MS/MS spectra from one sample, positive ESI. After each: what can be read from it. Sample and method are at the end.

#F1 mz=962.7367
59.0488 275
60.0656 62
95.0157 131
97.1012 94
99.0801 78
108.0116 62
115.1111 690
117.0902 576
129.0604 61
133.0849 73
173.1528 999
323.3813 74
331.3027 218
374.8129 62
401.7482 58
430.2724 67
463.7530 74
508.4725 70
Small ions: 173.1528 C10H21O2+, 133.0849 C6H13O3+, 117.0902 C6H13O2+, 115.1111 C7H15O+, 99.0801 C6H11O+, 97.1012 C7H13+, 59.0488 C3H7O+. Retention time: 670 s.

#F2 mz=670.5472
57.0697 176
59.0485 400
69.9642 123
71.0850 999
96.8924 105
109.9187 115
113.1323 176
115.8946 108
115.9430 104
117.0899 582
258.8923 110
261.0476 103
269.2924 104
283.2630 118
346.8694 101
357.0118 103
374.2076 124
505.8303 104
Likely formula C35H72O10 ([M+NH4]+, ion C35H76NO10+). Class: Organooxygen compounds. A better scan would help confirm this. Estimated probability 0.92. Retention time: 666 s.
Ranked candidates for C35H72O10 [M+NH4]+: CCCCCCCCCCCCOCC(C)OCC(C)OCC(C)OCC(C)OCC(C)OCCOCCOCCOCCO, p=44% | not listed, p=56%
Annotated peaks: 57.0697 C4H9+ | 59.0485 C3H7O+ | 71.0850 C5H11+ | 113.1323 C8H17+ | 117.0899 C6H13O2+

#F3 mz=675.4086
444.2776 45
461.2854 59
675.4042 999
Tentative composition C36H60NaO10+. This ion alone may not settle the call. Estimated probability 0.75. Retention time: 664 s.
Annotated peaks: 461.2854 C25H42NaO6+ | 675.4042 C36H60NaO10+ precursor

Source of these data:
Source given for the study: environmental samples
Acquired on: LTQ Orbitrap Elite
Material: seawater or river water
Site: Tijuana River
Setting: river water (Tijuana River)
Extract: PPL solid-phase extraction
Method: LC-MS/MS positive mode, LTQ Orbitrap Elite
Latitude and longitude as deposited: 32.55 N, 117.08 W
Data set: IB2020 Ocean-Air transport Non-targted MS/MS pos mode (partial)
